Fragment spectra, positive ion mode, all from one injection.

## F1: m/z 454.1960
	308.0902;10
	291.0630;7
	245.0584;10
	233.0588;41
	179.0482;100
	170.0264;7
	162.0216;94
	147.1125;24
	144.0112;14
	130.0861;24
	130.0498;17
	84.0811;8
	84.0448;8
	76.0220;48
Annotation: Small ions: 130.0498 C5H8NO3+, 84.0811 C5H10N+, 84.0448 C4H6NO+. RT 706 s. Collision energy 35.

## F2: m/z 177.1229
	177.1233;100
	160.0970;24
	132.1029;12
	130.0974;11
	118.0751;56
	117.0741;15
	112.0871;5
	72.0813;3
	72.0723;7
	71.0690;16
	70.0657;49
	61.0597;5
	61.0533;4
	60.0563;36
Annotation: Precursor loses NH3 to 160.0970. Small ions: 132.1029 C6H14NO2+, 72.0813 C4H10N+, 70.0657 C4H8N+. RT 750 s. Collision energy 35.

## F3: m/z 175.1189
	175.1187;100 [C6H15N4O2+ precursor]
	158.0921;20 [C6H12N3O2+ (loss of NH3)]
	158.0808;6
	130.0973;30 [C5H12N3O+ (loss of CH3NO)]
	130.0868;6
	130.0320;72
	116.0707;71 [C5H10NO2+ (loss of CH5N3)]
	115.0865;6 [C5H11N2O+ (loss of CH4N2O)]
	112.0872;7 [C5H10N3+ (loss of CH5NO2)]
	88.0219;55
	84.0812;6 [C5H10N+ (loss of CH5N3O2)]
	72.0812;5 [C4H10N+]
	70.0657;55 [C4H8N+]
	60.0563;34
Annotation: Composition C6H15N4O2+; not identified further. Class: Carboxylic acids and derivatives. (p = 1.00). RT 691 s. Collision energy 35.

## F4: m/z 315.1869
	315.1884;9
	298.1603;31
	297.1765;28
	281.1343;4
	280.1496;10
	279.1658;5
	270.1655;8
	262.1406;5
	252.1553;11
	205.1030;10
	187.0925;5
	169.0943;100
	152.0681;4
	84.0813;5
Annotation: Precursor loses NH3 to 298.1603. Tentative formulas, best first: C13H28N2NaO5+, score 0.20. The spectrum may be mixed. RT 709 s. Collision energy 35.

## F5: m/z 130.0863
	130.0860;70 [C6H12NO2+ precursor]
	84.0811;100 [C5H10N+ (loss of CH2O2)]
	84.0448;5 [C4H6NO+ (loss of C2H6O)]
Annotation: C6H12NO2+; most likely C6H11NO2 as [M+H]+. No structure assigned. (p = 0.80). RT 697 s. Collision energy 35.
Candidates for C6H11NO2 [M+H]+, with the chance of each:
- 0.32 cycloleucine, NC1(C(=O)O)CCCC1
- 0.68 not listed

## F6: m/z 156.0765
	156.0764;27 [C6H10N3O2+ precursor]
	110.0714;100 [C5H8N3+ (loss of CH2O2)]
	95.0606;6 [C5H7N2+ (loss of CH3NO2)]
	83.0607;2
Annotation: Likely histidine, NC(Cc1c[nH]cn1)C(=O)O or a close isomer (C6H9N3O2, [M+H]+). (p = 0.78). RT 727 s. Collision energy 35.
Candidates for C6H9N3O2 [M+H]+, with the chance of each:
- 0.45 histidine, NC(Cc1c[nH]cn1)C(=O)O
- 0.55 not listed

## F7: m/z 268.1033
	222.0845;3
	174.9308;2
	170.0983;4
	147.0468;4
	146.0436;6
	136.0615;100 [C5H6N5+]
	129.0295;2
	123.0747;19
	122.0711;22 [C6H8N3+]
	99.9436;2
	86.1214;2
Annotation: Tentatively Adenosine, Nc1ncnc2c1ncn2C1OC(CO)C(O)C1O or a related isomer (C10H13N5O4, [M+H]+). (p = 0.59). RT 694 s. Collision energy 35.
Candidates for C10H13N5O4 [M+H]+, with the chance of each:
- 0.18 Adenosine, Nc1ncnc2c1ncn2C1OC(CO)C(O)C1O
- 0.82 not listed

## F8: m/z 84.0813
	84.0812;100 [C5H10N+ precursor]
	69.0580;1
	67.0548;2 [C5H7+ (loss of NH3)]
	56.0502;1 [C3H6N+ (loss of C2H4)]
Annotation: C5H10N+; most likely C5H9N as [M+H]+. No structure assigned. (p = 0.81). RT 705 s. Collision energy 35.

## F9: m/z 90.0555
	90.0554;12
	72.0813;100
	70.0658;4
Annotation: Composition C3H8NO2+; not identified further. Much of the strong signal is not assigned to this ion. RT 691 s. Collision energy 35.

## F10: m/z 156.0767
	156.0764;26 [C6H10N3O2+ precursor]
	110.0714;100 [C5H8N3+ (loss of CH2O2)]
	95.0607;5 [C5H7N2+ (loss of CH3NO2)]
Annotation: Likely histidine, NC(Cc1c[nH]cn1)C(=O)O or a close isomer (C6H9N3O2, [M+H]+). Class: Carboxylic acids and derivatives. (p = 0.78). RT 681 s. Collision energy 35.
Candidates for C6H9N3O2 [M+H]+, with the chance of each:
- 0.45 histidine, NC(Cc1c[nH]cn1)C(=O)O
- 0.55 not listed

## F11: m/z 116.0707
	116.0706;52 [C5H10NO2+ precursor]
	70.0657;100 [C4H8N+ (loss of CH2O2)]
Annotation: Likely Proline, O=C(O)C1CCCN1 or a close isomer (C5H9NO2, [M+H]+). Class: Carboxylic acids and derivatives. (p = 0.71). RT 753 s. Collision energy 35.
Candidates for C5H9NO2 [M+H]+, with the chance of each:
- 0.24 Proline, O=C(O)C1CCCN1
- 0.76 not listed

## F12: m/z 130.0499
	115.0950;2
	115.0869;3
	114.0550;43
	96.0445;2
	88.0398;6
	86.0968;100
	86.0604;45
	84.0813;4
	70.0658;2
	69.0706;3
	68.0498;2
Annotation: Best ion formula, uncertain: C5H8NO3+. Much of the strong signal is not assigned to this ion. The spectrum may be mixed. RT 694 s. Collision energy 35.

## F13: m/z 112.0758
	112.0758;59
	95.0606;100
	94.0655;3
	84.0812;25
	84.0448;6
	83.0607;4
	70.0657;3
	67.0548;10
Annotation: C6H10NO+; most likely C6H9NO as [M+H]+. No structure assigned. RT 712 s. Collision energy 35.

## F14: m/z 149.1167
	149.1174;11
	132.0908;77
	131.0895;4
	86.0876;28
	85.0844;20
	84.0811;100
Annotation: Precursor loses NH3 to 132.0908. Small ions: 84.0811 C5H10N+. RT 709 s. Collision energy 35.

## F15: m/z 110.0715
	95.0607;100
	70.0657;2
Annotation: Composition C5H8N3+; not identified further. A better scan would help confirm this. RT 672 s. Collision energy 35.

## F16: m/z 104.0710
	104.0708;100 [C4H10NO2+ precursor]
	87.0444;21 [C4H7O2+ (loss of NH3)]
	86.0604;80 [C4H8NO+ (loss of H2O)]
	75.0443;4 [C3H7O2+ (loss of CH3N)]
	69.0341;3 [C4H5O+ (loss of H2O + NH3)]
	61.0114;2
	58.0658;31 [C3H8N+ (loss of CH2O2)]
	57.0342;16 [C3H5O+ (loss of CH5NO)]
Annotation: Tentatively 3-aminoisobutanoic acid, CC(CN)C(=O)O or a related isomer (C4H9NO2, [M+H]+). (p = 0.69). RT 687 s. Collision energy 35.
Candidates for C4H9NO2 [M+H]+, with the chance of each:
- 0.39 3-aminoisobutanoic acid, CC(CN)C(=O)O
- 0.61 not listed

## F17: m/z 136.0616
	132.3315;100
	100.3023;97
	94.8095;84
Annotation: Best ion formula, uncertain: C5H6N5+. A better scan would help confirm this. Much of the strong signal is not assigned to this ion. RT 653 s. Collision energy 40.

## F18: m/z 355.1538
	298.0953;7 [C11H16N5O3S+ (loss of C3H7N)]
	250.0930;93 [C10H12N5O3+ (piece *CC1OC(n2cnc3c(N)ncnc32)C(O)C1O)]
	227.0354;2
	163.0423;2
	145.0320;5 [C6H9O2S+]
	136.0615;100 [C5H6N5+ protonated adenine]
	97.0286;68 [C5H5O2+]
	61.0113;2
	58.0658;23 [C3H8N+]
Annotation: [M]+ of C14H23N6O3S, probably S-Adenosylmethioninamine, C[S+](CCCN)CC1OC(n2cnc3c(N)ncnc32)C(O)C1O. Class: 5'-deoxyribonucleosides. (p = 0.80). RT 706 s. Collision energy 35.
Candidates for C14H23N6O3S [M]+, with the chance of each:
- 0.80 S-Adenosylmethioninamine, C[S+](CCCN)CC1OC(n2cnc3c(N)ncnc32)C(O)C1O
- 0.20 not listed

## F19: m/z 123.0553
	123.0552;100 [C6H7N2O+ precursor]
	118.0349;5
	106.0289;2 [C6H4NO+ (loss of NH3)]
	100.0246;4
	96.0447;3 [C5H6NO+ (loss of HCN)]
	80.0499;6 [C5H6N+ (loss of HNCO)]
Annotation: Tentatively Nicotinamide, NC(=O)c1cccnc1 or a related isomer (C6H6N2O, [M+H]+). Class: Pyridines and derivatives. (p = 0.62). RT 753 s. Collision energy 35.
Candidates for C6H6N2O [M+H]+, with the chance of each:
- 0.45 Nicotinamide, NC(=O)c1cccnc1
- 0.04 Isonicotinamide, NC(=O)c1ccncc1
- 0.51 not listed

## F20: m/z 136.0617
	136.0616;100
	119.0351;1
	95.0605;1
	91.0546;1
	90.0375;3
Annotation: Best ion formula, uncertain: C5H6N5+. May be an in-source fragment. RT 647 s. Collision energy 35.

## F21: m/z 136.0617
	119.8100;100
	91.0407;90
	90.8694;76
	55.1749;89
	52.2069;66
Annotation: Best ion formula, uncertain: C5H6N5+. A better scan would help confirm this. Much of the strong signal is not assigned to this ion. RT 681 s. Collision energy 40.

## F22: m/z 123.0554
	123.0552;100 [C6H7N2O+ precursor]
	118.0350;2
	106.0288;1 [C6H4NO+ (loss of NH3)]
	100.0245;1
	96.0446;3 [C5H6NO+ (loss of HCN)]
	80.0499;6 [C5H6N+ (loss of HNCO)]
Annotation: Tentatively Nicotinamide, NC(=O)c1cccnc1 or a related isomer (C6H6N2O, [M+H]+). Class: Pyridines and derivatives. (p = 0.62). RT 647 s. Collision energy 35.
Candidates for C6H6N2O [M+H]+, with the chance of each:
- 0.45 Nicotinamide, NC(=O)c1cccnc1
- 0.04 Isonicotinamide, NC(=O)c1ccncc1
- 0.51 not listed

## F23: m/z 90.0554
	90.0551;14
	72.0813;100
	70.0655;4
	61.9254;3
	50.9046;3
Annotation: Best ion formula, uncertain: C3H8NO2+. A better scan would help confirm this. Much of the strong signal is not assigned to this ion. RT 650 s. Collision energy 35.

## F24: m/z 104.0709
	104.0708;100 [C4H10NO2+ precursor]
	87.0444;26 [C4H7O2+ (loss of NH3)]
	86.0604;76 [C4H8NO+ (loss of H2O)]
	69.0342;3 [C4H5O+ (loss of H2O + NH3)]
	58.0658;46 [C3H8N+ (loss of CH2O2)]
	57.0342;15 [C3H5O+ (loss of CH5NO)]
	56.0648;2
	50.9953;3
Annotation: Tentatively 3-aminoisobutanoic acid, CC(CN)C(=O)O (C4H9NO2, [M+H]+). (p = 0.67). RT 772 s. Collision energy 35.
Candidates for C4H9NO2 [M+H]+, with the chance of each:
- 0.67 3-aminoisobutanoic acid, CC(CN)C(=O)O
- 0.33 not listed

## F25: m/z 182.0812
	182.0816;26 [C9H12NO3+ precursor]
	165.0550;33 [C9H9O3+ (loss of NH3)]
	136.0755;100 [C8H10NO+ (loss of CH2O2)]
	136.0588;26
	135.9916;17
	123.0443;36 [C7H7O2+ (loss of C2H5NO)]
	95.0603;13
Annotation: Tentatively Tyrosine, NC(Cc1ccc(O)cc1)C(=O)O or a related isomer (C9H11NO3, [M+H]+). (p = 0.63). RT 681 s. Collision energy 35.
Candidates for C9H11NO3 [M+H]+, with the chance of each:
- 0.36 Tyrosine, NC(Cc1ccc(O)cc1)C(=O)O
- 0.04 2-[(2-hydroxyphenyl)methylamino]acetic acid, O=C(O)CNCc1ccccc1O
- 0.60 not listed

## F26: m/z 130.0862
	130.0861;71 [C6H12NO2+ precursor]
	84.0812;100 [C5H10N+ (loss of CH2O2)]
Annotation: C6H12NO2+; most likely C6H11NO2 as [M+H]+. No structure assigned. (p = 0.77). RT 720 s. Collision energy 35.

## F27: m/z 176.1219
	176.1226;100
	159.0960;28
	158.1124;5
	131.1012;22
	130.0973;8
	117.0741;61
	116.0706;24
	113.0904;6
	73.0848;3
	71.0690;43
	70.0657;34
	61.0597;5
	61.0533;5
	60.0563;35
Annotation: Composition C6H15N4O2+; not identified further. The selected precursor is its M+1 isotope peak. RT 741 s. Collision energy 35.

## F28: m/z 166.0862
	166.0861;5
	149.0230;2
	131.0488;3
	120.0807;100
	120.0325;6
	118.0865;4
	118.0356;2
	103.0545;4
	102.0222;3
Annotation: Precursor loses CH2O2 to 120.0807. Small ions: 120.0807 C8H10N+. RT 675 s. Collision energy 35.

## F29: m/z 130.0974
	130.0970;23 [C5H12N3O+ precursor]
	112.0871;34 [C5H10N3+ (loss of H2O)]
	85.0844;3
	84.0812;100
	84.0448;35 [C4H6NO+ (loss of CH6N2)]
	71.0497;7 [C4H7O+ (loss of CH5N3)]
	70.0657;76 [C4H8N+ (loss of CH4N2O)]
	60.0563;3
Annotation: Composition C5H12N3O+; not identified further. (p = 1.00) The spectrum may be mixed. RT 762 s. Collision energy 35.
Candidates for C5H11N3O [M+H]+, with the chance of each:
- 0.18 4-guanidinobutanal, N=C(N)NCCCC=O
- 0.04 2-hydroxypyrrolidine-1-carboximidamide, N=C(N)N1CCCC1O
- 0.78 not listed

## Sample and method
Organism: Saccharomyces cerevisiae
Instrument: Thermo Q Exactive Orbitrap
Preparation in this study: Cells washed with ammonium acetate, extracted in 80% methanol at -80C, dried and reconstituted in 50% acetonitrile; HILIC (ZIC-pHILIC, pH 9.7) on Vanquish UHPLC with Q Exactive, polarity switching, full scan 70-1000.
Run details: material: yeast cells; genotype: wild type; medium: yeast Synthetic Complete Medium; extract: 80% methanol
Title: A pathogenic role for histone H3 copper reductase activity in a yeast model of Friedreich’s Ataxia
